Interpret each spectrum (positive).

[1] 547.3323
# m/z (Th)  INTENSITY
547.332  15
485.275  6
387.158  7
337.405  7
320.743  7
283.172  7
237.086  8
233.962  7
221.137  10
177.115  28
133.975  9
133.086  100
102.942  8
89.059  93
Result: [M+H]+ of C24H50O13, probably dodecaethylene glycol, OCCOCCOCCOCCOCCOCCOCCOCCOCCOCCOCCOCCO. Likely class: Organooxygen compounds. It comes off at 1.0 min.
Annotated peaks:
547.332 C24H51O13+ (precursor)
133.086 C6H13O3+ from *CCOCCOCCO
89.059 C4H9O2+ from *CCOCCO
Candidates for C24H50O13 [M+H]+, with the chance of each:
83% dodecaethylene glycol, OCCOCCOCCOCCOCCOCCOCCOCCOCCOCCOCCOCCO
5% OCCOCCOCCOCCOCCOCCCCOCCOCCOCCOCCOCCOO
12% none of these

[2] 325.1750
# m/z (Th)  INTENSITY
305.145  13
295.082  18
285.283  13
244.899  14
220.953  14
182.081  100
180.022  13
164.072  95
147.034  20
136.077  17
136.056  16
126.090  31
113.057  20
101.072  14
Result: Tentative composition C16H25N2O5+. A better scan would help confirm this. It comes off at 1.0 min.

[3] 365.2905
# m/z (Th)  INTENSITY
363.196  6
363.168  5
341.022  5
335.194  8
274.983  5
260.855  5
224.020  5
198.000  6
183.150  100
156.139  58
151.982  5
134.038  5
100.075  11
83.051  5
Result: Ion formula C20H37N4O2+; adduct and structure open. A better scan would help confirm this. It comes off at 1.3 min.
Annotated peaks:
183.150 C10H19N2O+ (C10H18N2O lost)
156.139 C9H18NO+
100.075 C5H10NO+

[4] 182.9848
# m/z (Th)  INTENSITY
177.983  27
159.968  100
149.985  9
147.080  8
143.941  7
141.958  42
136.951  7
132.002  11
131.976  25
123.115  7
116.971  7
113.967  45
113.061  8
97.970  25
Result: Reads as inorganic or metal-containing ion. It comes off at 0.7 min.

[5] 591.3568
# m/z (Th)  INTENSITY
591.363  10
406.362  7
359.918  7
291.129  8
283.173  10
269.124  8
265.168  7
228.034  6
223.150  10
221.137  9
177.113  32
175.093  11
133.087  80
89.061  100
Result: [M+H]+ of C26H54O14, probably HO-PEG13-OH, OCCOCCOCCOCCOCCOCCOCCOCCOCCOCCOCCOCCOCCO. Likely class: Organooxygen compounds. It comes off at 1.5 min.
Annotated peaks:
591.363 C26H55O14+ (precursor)
283.173 C12H27O7+ from *OCCOCCOCCOCCOCCOCCO
269.124 C10H21O8+
221.137 C10H21O5+ from *CCOCCOCCOCCOCCO
177.113 C8H17O4+ from *CCOCCOCCOCCO
89.061 C4H9O2+ from *CCOCCO
Candidates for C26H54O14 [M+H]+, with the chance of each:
83% HO-PEG13-OH, OCCOCCOCCOCCOCCOCCOCCOCCOCCOCCOCCOCCOCCO
17% none of these

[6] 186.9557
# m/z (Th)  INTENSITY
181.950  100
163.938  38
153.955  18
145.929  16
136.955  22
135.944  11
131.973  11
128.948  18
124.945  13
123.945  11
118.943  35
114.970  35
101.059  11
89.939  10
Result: Reads as inorganic or metal-containing ion. It comes off at 0.6 min.

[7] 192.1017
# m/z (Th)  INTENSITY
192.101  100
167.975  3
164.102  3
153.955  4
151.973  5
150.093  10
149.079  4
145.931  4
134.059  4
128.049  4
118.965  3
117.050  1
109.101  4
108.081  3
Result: Ion formula C11H14NO2+; adduct and structure open. It comes off at 0.7 min.

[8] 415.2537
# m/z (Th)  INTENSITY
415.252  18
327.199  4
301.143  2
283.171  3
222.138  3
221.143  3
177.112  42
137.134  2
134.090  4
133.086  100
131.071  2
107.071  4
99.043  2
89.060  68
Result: [M+H]+ of C18H38O10, probably Nonaethylene glycol, OCCOCCOCCOCCOCCOCCOCCOCCOCCO. Likely class: Organooxygen compounds. It comes off at 0.5 min.
Annotated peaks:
415.252 C18H39O10+ (precursor)
177.112 C8H17O4+ from *CCOCCOCCOCCO
133.086 C6H13O3+ from *CCOCCOCCO
89.060 C4H9O2+ from *CCOCCO
Candidates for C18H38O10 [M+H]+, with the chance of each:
89% Nonaethylene glycol, OCCOCCOCCOCCOCCOCCOCCOCCOCCO
11% none of these

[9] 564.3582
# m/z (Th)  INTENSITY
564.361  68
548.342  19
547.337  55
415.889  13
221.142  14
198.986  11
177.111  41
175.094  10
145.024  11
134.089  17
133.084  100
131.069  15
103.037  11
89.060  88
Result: Ion formula C24H54NO13+; adduct and structure open. A better scan would help confirm this. It comes off at 1.0 min.

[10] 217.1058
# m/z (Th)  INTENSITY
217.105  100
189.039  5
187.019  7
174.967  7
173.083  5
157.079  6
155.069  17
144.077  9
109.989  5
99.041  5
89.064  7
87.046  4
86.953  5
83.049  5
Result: Tentative composition C10H17O5+. A better scan would help confirm this. It comes off at 0.7 min.

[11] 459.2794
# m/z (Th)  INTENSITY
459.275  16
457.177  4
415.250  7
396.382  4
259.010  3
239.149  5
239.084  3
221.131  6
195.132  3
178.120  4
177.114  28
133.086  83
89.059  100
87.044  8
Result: [M+H]+ of C20H42O11, probably decaethylene glycol, OCCOCCOCCOCCOCCOCCOCCOCCOCCOCCO. Likely class: Organooxygen compounds. It comes off at 0.6 min.
Annotated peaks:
459.275 C20H43O11+ (precursor)
239.149 C10H23O6+ from *OCCOCCOCCOCCOCCO
133.086 C6H13O3+ from *CCOCCOCCO
89.059 C4H9O2+ from *CCOCCO
87.044 C4H7O2+
Candidates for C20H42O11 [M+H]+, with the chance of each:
87% decaethylene glycol, OCCOCCOCCOCCOCCOCCOCCOCCOCCOCCO
13% none of these

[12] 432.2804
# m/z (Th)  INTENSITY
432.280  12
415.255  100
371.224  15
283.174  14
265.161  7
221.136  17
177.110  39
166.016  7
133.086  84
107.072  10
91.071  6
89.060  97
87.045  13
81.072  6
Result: [M+NH4]+ of C18H38O10, probably Nonaethylene glycol, OCCOCCOCCOCCOCCOCCOCCOCCOCCO. Likely class: Organooxygen compounds. It comes off at 0.6 min.
Annotated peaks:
432.280 C18H42NO10+ (precursor)
415.255 C18H39O10+ (NH3 lost)
283.174 C12H27O7+ from *OCCOCCOCCOCCOCCOCCO
133.086 C6H13O3+ from *CCOCCOCCO
89.060 C4H9O2+ from *CCOCCO
87.045 C4H7O2+
Candidates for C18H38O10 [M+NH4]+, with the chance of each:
83% Nonaethylene glycol, OCCOCCOCCOCCOCCOCCOCCOCCOCCO
17% none of these

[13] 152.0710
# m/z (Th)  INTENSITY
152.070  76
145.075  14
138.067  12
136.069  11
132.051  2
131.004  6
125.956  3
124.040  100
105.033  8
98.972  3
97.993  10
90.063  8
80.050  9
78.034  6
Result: Tentative composition C8H10NO2+. It comes off at 1.3 min.
Annotated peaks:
152.070 C8H10NO2+ (precursor)
124.040 C6H6NO2+ (C2H4 lost)
105.033 C7H5O+ (CH5NO lost)
80.050 C5H6N+ (C3H4O2 lost)
78.034 C5H4N+ (C3H6O2 lost)

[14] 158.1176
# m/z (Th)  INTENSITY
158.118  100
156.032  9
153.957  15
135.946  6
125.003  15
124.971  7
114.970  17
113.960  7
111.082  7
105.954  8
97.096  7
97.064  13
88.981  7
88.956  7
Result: Tentative composition C8H16NO2+. It comes off at 0.6 min.

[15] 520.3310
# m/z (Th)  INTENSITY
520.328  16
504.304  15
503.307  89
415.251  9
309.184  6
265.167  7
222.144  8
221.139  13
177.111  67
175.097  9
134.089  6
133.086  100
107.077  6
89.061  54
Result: [M+NH4]+ of C22H46O12, probably undecaethylene glycol, OCCOCCOCCOCCOCCOCCOCCOCCOCCOCCOCCO. Likely class: Organooxygen compounds. It comes off at 0.8 min.
Annotated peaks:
520.328 C22H50NO12+ (precursor)
504.304 C21H46NO12+ (CH4 lost)
503.307 C22H47O12+ (NH3 lost)
415.251 C18H39O10+ from *OCCOCCOCCOCCOCCOCCOCCOCCOCCO
221.139 C10H21O5+ from *CCOCCOCCOCCOCCO
175.097 C8H15O4+
133.086 C6H13O3+ from *CCOCCOCCO
89.061 C4H9O2+ from *CCOCCO
Candidates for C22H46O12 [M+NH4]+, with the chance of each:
83% undecaethylene glycol, OCCOCCOCCOCCOCCOCCOCCOCCOCCOCCOCCO
17% none of these

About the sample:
Species: Homo sapiens
Mass spectrometer: maXis
Sample: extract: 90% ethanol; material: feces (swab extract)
Title: AMG 500 09202016
MassIVE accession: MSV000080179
